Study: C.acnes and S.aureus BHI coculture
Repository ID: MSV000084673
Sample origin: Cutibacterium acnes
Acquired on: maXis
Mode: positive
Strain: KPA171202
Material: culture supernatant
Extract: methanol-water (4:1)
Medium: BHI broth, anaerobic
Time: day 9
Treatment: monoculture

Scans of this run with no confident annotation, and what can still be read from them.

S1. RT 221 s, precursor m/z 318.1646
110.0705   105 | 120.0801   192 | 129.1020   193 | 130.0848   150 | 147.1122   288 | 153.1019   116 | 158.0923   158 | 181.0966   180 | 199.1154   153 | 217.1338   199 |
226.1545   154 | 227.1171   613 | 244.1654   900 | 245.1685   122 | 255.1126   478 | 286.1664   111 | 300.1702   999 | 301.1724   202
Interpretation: By mass alone: 153.1019 C8H13N2O+, 147.1122 C6H15N2O2+, 129.1020 C6H13N2O+, 120.0801 C8H10N+, 110.0705 C5H8N3+. Often a marker: 120.0801 (phenylalanine immonium); isomers are possible. No confident formula. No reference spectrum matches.

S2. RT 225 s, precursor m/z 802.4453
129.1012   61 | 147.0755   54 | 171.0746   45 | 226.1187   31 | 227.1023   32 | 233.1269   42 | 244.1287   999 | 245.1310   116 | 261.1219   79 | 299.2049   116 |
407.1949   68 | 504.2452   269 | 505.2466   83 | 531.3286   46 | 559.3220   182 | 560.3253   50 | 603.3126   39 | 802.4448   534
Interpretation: Tentatively CC(NC(=O)C(N)CCCCN)C(=O)NC(C(=O)N1CCCC1C(=O)NC(Cc1ccc(O)cc1)C(=O)N1CCCC1C(=O)NC(CCC(N)=O)C(=O)O)C(C)C or a related isomer (C38H59N9O10, [M+H]+). Class: Carboxylic acids and derivatives. Estimated probability 0.52.
Ranked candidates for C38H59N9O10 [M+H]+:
- CC(NC(=O)C(N)CCCCN)C(=O)NC(C(=O)N1CCCC1C(=O)NC(Cc1ccc(O)cc1)C(=O)N1CCCC1C(=O)NC(CCC(N)=O)C(=O)O)C(C)C (0.52)
- CC(N)C(=O)NC(CCCCN)C(=O)NC(C(=O)N1CCCC1C(=O)NC(Cc1ccc(O)cc1)C(=O)N1CCCC1C(=O)NC(CCC(N)=O)C(=O)O)C(C)C (in silico) (0.04)
- something else (0.44)
Peak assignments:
- 129.1012 C6H13N2O+
- 147.0755 C5H11N2O3+
- 171.0746 C7H11N2O3+
- 233.1269 C13H17N2O2+
- 261.1219 C14H17N2O3+
- 802.4448 C38H60N9O10+ precursor

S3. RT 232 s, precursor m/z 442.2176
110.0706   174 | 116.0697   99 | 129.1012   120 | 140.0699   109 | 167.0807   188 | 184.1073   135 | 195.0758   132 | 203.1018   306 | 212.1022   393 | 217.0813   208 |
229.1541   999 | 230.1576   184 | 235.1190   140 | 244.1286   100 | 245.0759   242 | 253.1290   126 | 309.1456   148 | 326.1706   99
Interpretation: By mass alone: 167.0807 C8H11N2O2+, 140.0699 C7H10NO2+, 116.0697 C5H10NO2+, 110.0706 C5H8N3+. Often a marker: 110.0706 (histidine immonium); isomers are possible. Ranked ion formulas (unconfirmed): C20H32N3O8+ (91% of fragment height). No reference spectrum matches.

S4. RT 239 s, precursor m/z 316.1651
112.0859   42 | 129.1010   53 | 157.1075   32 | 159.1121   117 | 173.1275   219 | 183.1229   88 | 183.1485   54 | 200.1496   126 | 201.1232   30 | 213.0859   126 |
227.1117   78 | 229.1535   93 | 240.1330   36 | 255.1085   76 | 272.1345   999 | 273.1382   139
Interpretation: No confident formula. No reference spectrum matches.

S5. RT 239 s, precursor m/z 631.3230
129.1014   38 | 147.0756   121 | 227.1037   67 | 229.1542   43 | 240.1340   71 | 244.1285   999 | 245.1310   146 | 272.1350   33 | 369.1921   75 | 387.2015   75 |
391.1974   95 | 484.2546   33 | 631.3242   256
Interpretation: Likely formula C26H46N8O8S ([M+H]+, ion C26H47N8O8S+). This scan alone may not settle the call. Estimated probability 0.86.
Peak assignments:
- 147.0756 C5H11N2O3+
- 229.1542 C11H21N2O3+
- 631.3242 C26H47N8O8S+ precursor

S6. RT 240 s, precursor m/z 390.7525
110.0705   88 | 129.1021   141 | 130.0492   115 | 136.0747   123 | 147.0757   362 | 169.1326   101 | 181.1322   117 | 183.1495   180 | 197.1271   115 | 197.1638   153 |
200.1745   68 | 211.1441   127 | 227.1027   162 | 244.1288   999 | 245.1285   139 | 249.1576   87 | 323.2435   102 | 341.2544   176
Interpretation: By mass alone: 169.1326 C9H17N2O+, 147.0757 C5H11N2O3+, 130.0492 C5H8NO3+, 129.1021 C6H13N2O+, 110.0705 C5H8N3+. No confident formula. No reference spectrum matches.

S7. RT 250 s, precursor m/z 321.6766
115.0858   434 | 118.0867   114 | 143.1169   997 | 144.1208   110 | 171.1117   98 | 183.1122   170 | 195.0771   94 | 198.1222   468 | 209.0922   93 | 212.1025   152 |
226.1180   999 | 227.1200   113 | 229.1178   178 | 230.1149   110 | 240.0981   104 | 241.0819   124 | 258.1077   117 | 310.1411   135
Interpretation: By mass alone: 115.0858 C5H11N2O+. No confident formula. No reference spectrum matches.

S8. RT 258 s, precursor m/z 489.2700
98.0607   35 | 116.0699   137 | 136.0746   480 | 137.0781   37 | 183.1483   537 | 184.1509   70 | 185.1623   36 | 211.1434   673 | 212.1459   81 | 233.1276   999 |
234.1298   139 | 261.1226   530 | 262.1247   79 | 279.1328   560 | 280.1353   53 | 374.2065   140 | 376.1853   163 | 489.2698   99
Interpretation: Tentatively CC(C)CC(N)C(=O)N1CCCC1C(=O)NC(Cc1ccc(O)cc1)C(=O)N1CCCC1C(=O)O or a related isomer (C25H36N4O6, [M+H]+). Class: Polypeptides. Estimated probability 0.53.
Ranked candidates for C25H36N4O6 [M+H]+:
- CC(C)CC(N)C(=O)N1CCCC1C(=O)NC(Cc1ccc(O)cc1)C(=O)N1CCCC1C(=O)O (0.34)
- CCC(C)C(N)C(=O)N1CCCC1C(=O)NC(Cc1ccc(O)cc1)C(=O)N1CCCC1C(=O)O (in silico) (0.06)
- something else (0.60)
Peak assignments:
- 116.0699 C5H10NO2+
- 136.0746 C8H10NO+
- 183.1483 C10H19N2O+
- 211.1434 C11H19N2O2+
- 233.1276 C13H17N2O2+
- 261.1226 C14H17N2O3+
- 279.1328 C14H19N2O4+
- 374.2065 C20H28N3O4+
- 376.1853 C19H26N3O5+
- 489.2698 C25H37N4O6+ precursor

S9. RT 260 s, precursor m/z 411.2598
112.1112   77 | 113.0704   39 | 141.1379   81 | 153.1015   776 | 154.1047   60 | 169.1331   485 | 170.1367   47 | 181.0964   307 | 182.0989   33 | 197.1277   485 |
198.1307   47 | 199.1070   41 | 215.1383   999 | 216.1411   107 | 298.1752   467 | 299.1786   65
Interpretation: Likely formula C20H34N4O5 ([M+H]+, ion C20H35N4O5+). Estimated probability 0.87.
Peak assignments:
- 112.1112 C7H14N+
- 141.1379 C8H17N2+
- 153.1015 C8H13N2O+
- 169.1331 C9H17N2O+
- 181.0964 C9H13N2O2+
- 197.1277 C10H17N2O2+
- 199.1070 C9H15N2O3+
- 215.1383 C10H19N2O3+
- 298.1752 C14H24N3O4+

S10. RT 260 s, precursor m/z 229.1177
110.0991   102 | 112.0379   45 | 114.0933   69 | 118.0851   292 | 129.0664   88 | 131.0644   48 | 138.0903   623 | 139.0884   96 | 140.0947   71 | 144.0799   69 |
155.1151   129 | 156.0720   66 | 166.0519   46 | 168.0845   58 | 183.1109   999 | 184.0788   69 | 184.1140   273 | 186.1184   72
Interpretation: Likely formula C10H16N2O4 ([M+H]+, ion C10H17N2O4+). Estimated probability 0.80.
Peak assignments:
- 112.0379 C5H6NO2+
- 118.0851 C5H12NO2+
- 138.0903 C8H12NO+
- 183.1109 C9H15N2O2+

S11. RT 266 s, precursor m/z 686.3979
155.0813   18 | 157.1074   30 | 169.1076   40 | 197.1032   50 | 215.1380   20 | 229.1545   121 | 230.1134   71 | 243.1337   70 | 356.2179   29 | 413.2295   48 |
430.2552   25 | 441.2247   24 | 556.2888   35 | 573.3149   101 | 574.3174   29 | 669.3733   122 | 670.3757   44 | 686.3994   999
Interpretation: By mass alone: 169.1076 C7H13N4O+, 157.1074 C6H13N4O+. No confident formula. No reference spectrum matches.

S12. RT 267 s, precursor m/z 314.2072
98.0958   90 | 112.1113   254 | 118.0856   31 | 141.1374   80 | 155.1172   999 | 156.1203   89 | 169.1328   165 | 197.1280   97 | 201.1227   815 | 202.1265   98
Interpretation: Likely formula C15H27N3O4 ([M+H]+, ion C15H28N3O4+). Estimated probability 0.72.
Peak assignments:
- 98.0958 C6H12N+
- 112.1113 C7H14N+
- 141.1374 C8H17N2+
- 155.1172 C8H15N2O+
- 169.1328 C9H17N2O+
- 197.1280 C10H17N2O2+
- 201.1227 C9H17N2O3+

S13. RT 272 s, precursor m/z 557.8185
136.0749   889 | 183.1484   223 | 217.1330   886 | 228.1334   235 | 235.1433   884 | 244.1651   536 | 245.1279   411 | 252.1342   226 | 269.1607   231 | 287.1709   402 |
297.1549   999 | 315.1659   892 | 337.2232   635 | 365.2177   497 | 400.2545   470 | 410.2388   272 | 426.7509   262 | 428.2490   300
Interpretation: By mass alone: 136.0749 C8H10NO+. Often a marker: 136.0749 (tyrosine immonium); isomers are possible. No confident formula. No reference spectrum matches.

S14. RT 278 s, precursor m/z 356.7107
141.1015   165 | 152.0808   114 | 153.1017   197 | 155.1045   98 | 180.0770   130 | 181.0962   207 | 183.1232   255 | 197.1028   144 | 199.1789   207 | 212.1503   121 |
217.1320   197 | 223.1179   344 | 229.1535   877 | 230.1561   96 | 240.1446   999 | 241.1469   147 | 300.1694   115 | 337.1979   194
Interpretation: By mass alone: 153.1017 C8H13N2O+, 152.0808 C7H10N3O+, 141.1015 C7H13N2O+. No confident formula. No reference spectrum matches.

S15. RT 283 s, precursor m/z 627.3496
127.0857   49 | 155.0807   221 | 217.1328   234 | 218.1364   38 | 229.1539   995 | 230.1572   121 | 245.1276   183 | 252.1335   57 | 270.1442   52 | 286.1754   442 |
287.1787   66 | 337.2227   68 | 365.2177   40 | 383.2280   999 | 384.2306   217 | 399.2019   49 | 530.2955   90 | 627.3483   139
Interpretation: Likely Isoleucine, L-prolyl-phenylalanyl-prolylglycyl-prolyl-, CCC(C)C(NC(=O)C1CCCN1C(=O)CNC(=O)C1CCCN1C(=O)C(Cc1ccccc1)NC(=O)C1CCCN1)C(=O)O or a close isomer (C32H46N6O7, [M+H]+). Estimated probability 0.71.
Ranked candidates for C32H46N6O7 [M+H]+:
- Isoleucine, L-prolyl-phenylalanyl-prolylglycyl-prolyl-, CCC(C)C(NC(=O)C1CCCN1C(=O)CNC(=O)C1CCCN1C(=O)C(Cc1ccccc1)NC(=O)C1CCCN1)C(=O)O (0.71)
- CC(C)CC(NC(=O)C1CCCN1C(=O)CNC(=O)C1CCCN1C(=O)C(Cc1ccccc1)NC(=O)C1CCCN1)C(=O)O (in silico) (0.03)
- something else (0.26)
Peak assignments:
- 127.0857 C6H11N2O+
- 155.0807 C7H11N2O2+
- 217.1328 C13H17N2O+
- 229.1539 C11H21N2O3+
- 245.1276 C14H17N2O2+
- 252.1335 C12H18N3O3+
- 270.1442 C12H20N3O4+
- 286.1754 C13H24N3O4+
- 530.2955 C27H40N5O6+
- 627.3483 C32H47N6O7+ precursor

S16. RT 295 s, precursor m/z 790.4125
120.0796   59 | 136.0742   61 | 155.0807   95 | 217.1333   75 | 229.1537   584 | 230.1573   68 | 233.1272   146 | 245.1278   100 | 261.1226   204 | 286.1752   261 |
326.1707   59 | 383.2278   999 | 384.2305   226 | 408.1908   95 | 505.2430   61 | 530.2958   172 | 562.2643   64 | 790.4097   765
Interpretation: Likely CCC(C)C(NC(=O)C1CCCN1C(=O)CNC(=O)C1CCCN1C(=O)C(Cc1ccccc1)NC(=O)C1CCCN1C(=O)C(N)Cc1ccc(O)cc1)C(=O)O or a close isomer (C41H55N7O9, [M+H]+). Estimated probability 0.72.
Ranked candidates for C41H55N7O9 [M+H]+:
- CCC(C)C(NC(=O)C1CCCN1C(=O)CNC(=O)C1CCCN1C(=O)C(Cc1ccccc1)NC(=O)C1CCCN1C(=O)C(N)Cc1ccc(O)cc1)C(=O)O (0.72)
- something else (0.28)
Peak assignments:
- 120.0796 C8H10N+
- 136.0742 C8H10NO+
- 155.0807 C7H11N2O2+
- 217.1333 C13H17N2O+
- 229.1537 C11H21N2O3+
- 233.1272 C13H17N2O2+
- 245.1278 C14H17N2O2+
- 261.1226 C14H17N2O3+
- 383.2278 C18H31N4O5+
- 505.2430 C28H33N4O5+
- 790.4097 C41H56N7O9+ precursor

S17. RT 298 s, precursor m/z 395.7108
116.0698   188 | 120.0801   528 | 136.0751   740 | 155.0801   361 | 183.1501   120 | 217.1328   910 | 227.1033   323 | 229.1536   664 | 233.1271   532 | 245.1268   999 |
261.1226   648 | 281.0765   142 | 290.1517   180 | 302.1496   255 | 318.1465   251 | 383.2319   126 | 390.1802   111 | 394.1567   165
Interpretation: By mass alone: 136.0751 C8H10NO+, 120.0801 C8H10N+, 116.0698 C5H10NO2+. Often a marker: 136.0751 (tyrosine immonium), 120.0801 (phenylalanine immonium); isomers are possible. No confident formula. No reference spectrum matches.

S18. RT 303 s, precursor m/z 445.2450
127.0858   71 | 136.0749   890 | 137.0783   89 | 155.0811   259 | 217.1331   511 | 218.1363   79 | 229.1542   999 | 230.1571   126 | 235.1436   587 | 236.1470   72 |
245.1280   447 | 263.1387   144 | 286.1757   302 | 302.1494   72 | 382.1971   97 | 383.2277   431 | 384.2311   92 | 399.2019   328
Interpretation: Losses from the precursor: C2H6O to 399.2019. By mass alone: 155.0811 C7H11N2O2+, 136.0749 C8H10NO+, 127.0858 C6H11N2O+. Often a marker: 136.0749 (tyrosine immonium); isomers are possible. No confident formula. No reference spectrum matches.

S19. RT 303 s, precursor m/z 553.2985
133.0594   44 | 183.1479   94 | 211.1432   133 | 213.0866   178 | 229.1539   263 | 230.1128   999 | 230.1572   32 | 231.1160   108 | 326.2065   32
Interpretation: Tentative composition C25H41N6O8+. Estimated probability 0.74.
Peak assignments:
- 133.0594 C4H9N2O3+
- 183.1479 C10H19N2O+
- 211.1432 C11H19N2O2+
- 229.1539 C11H21N2O3+
- 230.1128 C9H16N3O4+

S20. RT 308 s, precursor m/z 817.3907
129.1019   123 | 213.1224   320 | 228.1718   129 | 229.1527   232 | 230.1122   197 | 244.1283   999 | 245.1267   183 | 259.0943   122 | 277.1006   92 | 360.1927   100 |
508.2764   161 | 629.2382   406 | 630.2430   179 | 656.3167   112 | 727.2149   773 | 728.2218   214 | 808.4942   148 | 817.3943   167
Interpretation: By mass alone: 129.1019 C6H13N2O+. No confident formula. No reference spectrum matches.

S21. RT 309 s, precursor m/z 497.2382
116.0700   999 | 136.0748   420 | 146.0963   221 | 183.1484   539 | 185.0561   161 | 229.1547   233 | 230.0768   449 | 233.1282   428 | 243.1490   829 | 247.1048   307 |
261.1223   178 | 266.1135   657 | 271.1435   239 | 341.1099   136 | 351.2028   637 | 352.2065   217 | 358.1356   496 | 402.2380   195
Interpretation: By mass alone: 146.0963 C10H12N+, 136.0748 C8H10NO+, 116.0700 C5H10NO2+. Often a marker: 136.0748 (tyrosine immonium); isomers are possible. No confident formula. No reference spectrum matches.

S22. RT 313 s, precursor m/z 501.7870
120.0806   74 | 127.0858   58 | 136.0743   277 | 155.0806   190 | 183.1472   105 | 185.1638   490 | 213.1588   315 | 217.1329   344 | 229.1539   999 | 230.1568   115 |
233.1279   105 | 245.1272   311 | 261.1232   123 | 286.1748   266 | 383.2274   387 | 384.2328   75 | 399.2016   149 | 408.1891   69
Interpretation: By mass alone: 155.0806 C7H11N2O2+, 127.0858 C6H11N2O+, 120.0806 C8H10N+. No confident formula. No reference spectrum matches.

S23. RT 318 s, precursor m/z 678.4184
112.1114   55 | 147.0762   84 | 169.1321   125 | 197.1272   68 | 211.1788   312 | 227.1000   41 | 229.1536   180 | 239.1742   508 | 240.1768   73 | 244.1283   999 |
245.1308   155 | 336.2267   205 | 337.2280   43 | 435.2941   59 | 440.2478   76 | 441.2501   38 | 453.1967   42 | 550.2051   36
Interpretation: Tentative composition C33H56N7O8+. Estimated probability 0.56.
Peak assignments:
- 112.1114 C7H14N+
- 147.0762 C5H11N2O3+
- 169.1321 C9H17N2O+
- 197.1272 C10H17N2O2+
- 211.1788 C12H23N2O+
- 229.1536 C11H21N2O3+
- 239.1742 C13H23N2O2+
- 336.2267 C18H30N3O3+
- 440.2478 C20H34N5O6+
- 453.1967 C20H29N4O8+

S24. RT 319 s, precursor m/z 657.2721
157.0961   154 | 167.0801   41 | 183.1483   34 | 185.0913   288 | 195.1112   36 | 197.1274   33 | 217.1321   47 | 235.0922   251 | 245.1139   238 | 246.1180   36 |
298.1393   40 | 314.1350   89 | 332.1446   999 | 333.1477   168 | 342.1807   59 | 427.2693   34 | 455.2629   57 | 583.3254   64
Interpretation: Likely formula C27H40N6O13 ([M+H]+, ion C27H41N6O13+). Estimated probability 0.77.
Peak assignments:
- 157.0961 C7H13N2O2+
- 167.0801 C8H11N2O2+
- 185.0913 C8H13N2O3+
- 217.1321 C13H17N2O+
- 245.1139 C11H13N6O+

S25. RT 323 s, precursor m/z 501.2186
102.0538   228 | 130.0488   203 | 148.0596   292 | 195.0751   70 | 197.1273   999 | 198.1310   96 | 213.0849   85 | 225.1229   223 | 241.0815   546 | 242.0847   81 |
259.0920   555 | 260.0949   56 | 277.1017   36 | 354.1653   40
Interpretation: Likely formula C21H32N4O10 ([M+H]+, ion C21H33N4O10+). Estimated probability 0.89.
Ranked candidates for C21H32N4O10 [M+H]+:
- CC(C)CC(NC(=O)C1CCC(=O)N1)C(=O)NC(CCC(=O)O)C(=O)NC(CCC(=O)O)C(=O)O (in silico) (0.08)
- CCC(C)C(NC(=O)C1CCC(=O)N1)C(=O)NC(CCC(=O)O)C(=O)NC(CCC(=O)O)C(=O)O (in silico) (0.07)
- something else (0.85)
Peak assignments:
- 102.0538 C4H8NO2+
- 130.0488 C5H8NO3+
- 148.0596 C5H10NO4+
- 195.0751 C9H11N2O3+
- 197.1273 C10H17N2O2+
- 213.0849 C9H13N2O4+
- 225.1229 C11H17N2O3+
- 241.0815 C10H13N2O5+
- 259.0920 C10H15N2O6+
